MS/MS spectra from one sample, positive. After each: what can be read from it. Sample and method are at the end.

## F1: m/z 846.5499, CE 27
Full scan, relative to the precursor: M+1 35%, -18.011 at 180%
86.0957 [3.53]; 124.8700 [1.75]; 148.8142 [1.74]; 148.8264 [1.80]; 148.8371 [3.33]; 148.8466 [3.50]; 148.8577 [2.52]; 150.8935 [1.63]; 184.0720 [100.00] <C5H15NO4P+>; 323.8424 [1.63];
425.9373 [1.66]
Result: Likely formula C44H80NO12P ([M+H]+, ion C44H81NO12P+). Retention 337 s.
Candidates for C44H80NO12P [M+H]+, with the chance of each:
  CCCCCCC=CCCCCCCCC(=O)OC(COC(=O)CCCCC(=O)CC1C(O)CC(O)C1C=CC(O)CCCCC)COP(=O)([O-])OCC[N+](C)(C)C 0.09
  CCCCCCC=CCCCCCCCC(=O)OCC(COP(=O)([O-])OCC[N+](C)(C)C)OC(=O)CCCCC(=O)CC1C(O)CC(O)C1C=CC(O)CCCCC 0.06
  CCCCCCCCCCCCCCCC(=O)OCC(COP(=O)([O-])OCC[N+](C)(C)C)OC(=O)CCCC=CCC1C2CC(OO2)C1C=CC(CCCCC)OO 0.05
  CCCCCCC=CCCCCCCCC(=O)OCC(COP(=O)([O-])OCC[N+](C)(C)C)OC(=O)CCCC=CCC1C(O)CC(O)OC1C=CC(O)CCCCC 0.05
  CCC=CCC(O)C=CC1OC(O)CC(O)C1CC=CCCCC(=O)OC(COC(=O)CCCCCCCCCCCCCCC)COP(=O)([O-])OCC[N+](C)(C)C 0.04
  something else 0.71

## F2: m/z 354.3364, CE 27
81.0695 [36.30] <C6H9+>; 83.0850 [71.11] <C6H11+>; 95.0850 [64.09] <C7H11+>; 97.1007 [100.00] <C7H13+>; 103.0746 [42.93] <C5H11O2+>; 109.1008 [29.93] <C8H13+>; 111.1161 [43.61] <C8H15+>; 116.0699 [40.76] <C5H10NO2+>; 121.1006 [31.27] <C9H13+>; 123.1164 [26.50] <C9H15+>;
126.0908 [30.28] <C7H12NO+>; 161.1315 [25.13] <C12H17+ (C10H27NO2 lost)>; 301.2878 [32.91] <C22H37+ (2 H2O + NH3 lost)>; 319.2972 [48.75] <C22H39O+ (H2O + NH3 lost)>
Result: Likely formula C22H43NO2 ([M+H]+, ion C22H44NO2+). The spectrum may be mixed. Retention 338 s.

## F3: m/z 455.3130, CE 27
81.0694 [64.26] <C6H9+>; 93.0694 [65.33] <C7H9+>; 95.0486 [64.06] <C6H7O+>; 95.0850 [97.71] <C7H11+>; 107.0849 [75.20] <C8H11+>; 109.1005 [74.66] <C8H13+>; 121.1004 [100.00] <C9H13+>; 133.1004 [55.76] <C10H13+>; 135.1160 [67.58] <C10H15+>; 147.1158 [62.21] <C11H15+>;
149.1315 [73.34] <C11H17+>; 161.1314 [86.43] <C12H17+>; 395.2892 [60.74] <C25H40NaO2+ (C2H4O2 lost)>; 455.3111 [57.42] <C27H44NaO4+ precursor>
Result: Likely formula C27H44O4 ([M+Na]+, ion C27H44NaO4+). This scan alone may not settle the call. The spectrum may be mixed. Retention 338 s.
Candidates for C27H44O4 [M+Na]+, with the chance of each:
  Isolithocholic acid, acetate-methyl ester, COC(=O)CCC(C)C1CCC2C3CCC4CC(OC(C)=O)CCC4(C)C3CCC12C 0.17
  CCC1CC2C3CCC(C(C)CC(=O)O)C3(C)CCC2C2(C)CCC(OC(C)=O)CC12 0.05
  CCCC1(OC(C)=O)CCC2C3CCC4CC(OC(C)=O)CC(C)C4(C)C3CCC21C 0.03
  something else 0.75

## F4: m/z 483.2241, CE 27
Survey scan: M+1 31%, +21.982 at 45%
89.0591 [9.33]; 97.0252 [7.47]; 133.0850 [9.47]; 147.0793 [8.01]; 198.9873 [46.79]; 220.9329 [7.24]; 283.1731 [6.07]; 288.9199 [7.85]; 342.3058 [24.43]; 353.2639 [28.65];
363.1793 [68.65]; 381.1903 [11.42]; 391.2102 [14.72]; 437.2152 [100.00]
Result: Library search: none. Formula: undetermined. Precursor loses CH2O2 to 437.2152. Fragments with one fitting formula: 133.0850 C6H13O3+, 89.0591 C4H9O2+. Retention 339 s.

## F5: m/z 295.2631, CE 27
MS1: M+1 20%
81.0695 [69.19] <C6H9+>; 83.0851 [51.03] <C6H11+>; 95.0850 [79.00] <C7H11+>; 97.1006 [67.82] <C7H13+ (C12H22O2 lost)>; 109.1006 [65.62] <C8H13+ (C11H22O2 lost)>; 119.0848 [43.46] <C9H11+ (C10H24O2 lost)>; 121.1004 [47.44] <C9H13+ (C10H22O2 lost)>; 123.1160 [40.19] <C9H15+ (C10H20O2 lost)>; 133.1003 [61.82] <C10H13+ (C9H22O2 lost)>; 135.1159 [43.75] <C10H15+ (C9H20O2 lost)>;
147.1158 [54.79] <C11H15+ (C8H20O2 lost)>; 161.1313 [50.68] <C12H17+ (C7H18O2 lost)>; 245.2246 [100.00] <C18H29+ (CH6O2 lost)>; 263.2349 [43.46] <C18H31O+ (CH4O lost)>
Result: Likely formula C19H34O2 ([M+H]+, ion C19H35O2+). Retention 340 s.

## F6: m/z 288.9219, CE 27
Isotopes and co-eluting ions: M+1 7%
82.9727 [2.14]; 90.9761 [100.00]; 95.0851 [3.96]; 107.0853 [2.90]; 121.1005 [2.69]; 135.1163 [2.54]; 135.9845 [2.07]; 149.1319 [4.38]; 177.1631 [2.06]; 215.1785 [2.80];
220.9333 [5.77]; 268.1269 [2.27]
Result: Reads as inorganic or metal-containing ion. This scan alone may not settle the call. Retention 340 s.

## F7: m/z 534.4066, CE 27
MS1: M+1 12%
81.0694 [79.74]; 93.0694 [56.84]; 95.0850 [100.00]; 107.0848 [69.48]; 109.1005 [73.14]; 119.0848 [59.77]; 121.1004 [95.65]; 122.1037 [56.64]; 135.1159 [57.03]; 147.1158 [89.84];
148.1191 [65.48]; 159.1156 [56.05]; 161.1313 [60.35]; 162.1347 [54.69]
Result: Likely formula C32H50O5 ([M+NH4]+, ion C32H54NO5+). The selected precursor is its M+2 isotope peak. Retention 342 s.

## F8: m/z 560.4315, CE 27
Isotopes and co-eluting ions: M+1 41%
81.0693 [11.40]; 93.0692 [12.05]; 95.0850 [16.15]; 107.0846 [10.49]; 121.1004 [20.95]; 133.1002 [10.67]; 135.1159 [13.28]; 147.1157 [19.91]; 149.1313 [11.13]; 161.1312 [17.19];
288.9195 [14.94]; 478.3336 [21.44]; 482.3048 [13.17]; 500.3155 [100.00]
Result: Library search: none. Formula: undetermined. Fragments with one fitting formula: 161.1312 C12H17+, 149.1313 C11H17+, 147.1157 C11H15+, 135.1159 C10H15+, 133.1002 C10H13+, 121.1004 C9H13+, 107.0846 C8H11+, 95.0850 C7H11+, 93.0692 C7H9+, 81.0693 C6H9+. Retention 342 s.

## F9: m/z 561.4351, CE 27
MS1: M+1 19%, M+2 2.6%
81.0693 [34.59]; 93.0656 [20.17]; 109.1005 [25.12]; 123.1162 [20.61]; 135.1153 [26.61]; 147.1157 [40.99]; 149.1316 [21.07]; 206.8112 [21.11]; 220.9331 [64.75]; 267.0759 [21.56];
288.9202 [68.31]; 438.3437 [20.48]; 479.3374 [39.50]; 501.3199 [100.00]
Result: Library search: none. Formula: undetermined. Fragments with one fitting formula: 149.1316 C11H17+, 147.1157 C11H15+, 123.1162 C9H15+, 109.1005 C8H13+, 81.0693 C6H9+. Retention 343 s.

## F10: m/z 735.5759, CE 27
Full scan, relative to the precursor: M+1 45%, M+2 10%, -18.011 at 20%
81.0039 [1.16]; 199.8209 [1.39]; 249.9480 [1.14]; 270.9713 [1.21]; 330.1107 [1.41]; 379.2791 [100.00] <C21H40NaO4+>; 407.9659 [1.32]; 463.4461 [1.40]; 630.6688 [1.24]; 665.5482 [1.39]
Result: Likely the lipid MG 18:1 (C21H40O4, [2M+Na]+). Another ion of the same compound would help confirm this. Retention 344 s.

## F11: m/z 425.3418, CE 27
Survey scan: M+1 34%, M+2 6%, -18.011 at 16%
90.9762 [39.82]; 95.0850 [76.12] <C7H11+>; 107.0850 [42.55] <C8H11+>; 109.1005 [47.39] <C8H13+>; 121.1004 [52.15] <C9H13+>; 135.1160 [43.75] <C10H15+>; 147.1157 [36.91] <C11H15+>; 149.1313 [49.63] <C11H17+>; 161.0284 [51.81]; 161.1314 [46.24] <C12H17+>;
175.1467 [48.54] <C13H19+>; 203.1778 [42.63] <C15H23+>; 220.9330 [67.04]; 425.3381 [100.00] <C29H45O2+ precursor>
Result: Best ion formula, uncertain: C29H45O2+. Retention 344 s.

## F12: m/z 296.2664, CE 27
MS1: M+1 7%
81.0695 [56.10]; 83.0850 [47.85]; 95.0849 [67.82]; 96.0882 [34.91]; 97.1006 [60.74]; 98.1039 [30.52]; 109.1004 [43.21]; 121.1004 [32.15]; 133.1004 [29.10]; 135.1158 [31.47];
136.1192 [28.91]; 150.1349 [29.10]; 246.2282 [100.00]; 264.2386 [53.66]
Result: The ion is C19H35O2+. The selected precursor is its M+1 isotope peak. Retention 346 s.

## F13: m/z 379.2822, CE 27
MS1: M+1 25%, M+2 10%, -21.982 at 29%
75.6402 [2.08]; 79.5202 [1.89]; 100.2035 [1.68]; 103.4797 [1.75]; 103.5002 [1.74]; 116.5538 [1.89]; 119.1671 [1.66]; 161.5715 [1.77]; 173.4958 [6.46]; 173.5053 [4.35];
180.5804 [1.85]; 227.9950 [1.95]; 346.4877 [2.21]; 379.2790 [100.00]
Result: The ion is C21H40NaO4+. Another ion of the same compound would help confirm this. Retention 346 s.

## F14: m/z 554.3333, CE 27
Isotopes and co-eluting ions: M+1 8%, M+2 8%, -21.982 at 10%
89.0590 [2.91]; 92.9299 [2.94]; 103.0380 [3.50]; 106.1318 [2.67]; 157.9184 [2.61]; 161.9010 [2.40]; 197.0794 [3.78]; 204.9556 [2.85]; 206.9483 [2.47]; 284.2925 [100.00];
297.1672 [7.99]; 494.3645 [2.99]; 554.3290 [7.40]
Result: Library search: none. Formula candidates: C29H48NO9+ (score 0.70, explains 61%). Under C29H48NO9+: fragment formulas: 297.1672 C16H25O5+, 284.2925 C18H38NO+. Retention 347 s.

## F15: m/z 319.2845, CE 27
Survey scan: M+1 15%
81.0692 [24.37] <C6H9+>; 83.0848 [17.02] <C6H11+>; 85.0641 [13.07] <C5H9O+>; 85.1008 [65.77] <C6H13+>; 97.1004 [12.89] <C7H13+>; 103.0747 [100.00] <C5H11O2+>; 109.0640 [14.67] <C7H9O+>; 109.1005 [14.25] <C8H13+>; 111.0797 [11.96] <C7H11O+>; 127.0744 [10.80] <C7H11O2+ (C11H28O2 lost)>;
133.1003 [71.04] <C10H13+ (C8H26O4 lost)>; 147.0792 [17.14]; 149.0950 [15.70]; 155.1053 [8.82] <C9H15O2+ (C9H24O2 lost)>
Result: Best ion formula, uncertain: C18H39O4+. Retention 347 s.

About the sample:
Organism or sample type: Helicoverpa armigera
Mass spectrometer: Thermo Fusion Tribrid Orbitrap
Study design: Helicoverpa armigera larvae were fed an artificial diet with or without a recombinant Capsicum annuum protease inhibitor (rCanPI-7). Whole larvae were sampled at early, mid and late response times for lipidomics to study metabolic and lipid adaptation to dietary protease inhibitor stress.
Sample: method: positive mode; medium: artificial diet; time: late response (48 h); treatment: artificial diet with rCanPI-7 protease inhibitor; material: whole larvae
Project: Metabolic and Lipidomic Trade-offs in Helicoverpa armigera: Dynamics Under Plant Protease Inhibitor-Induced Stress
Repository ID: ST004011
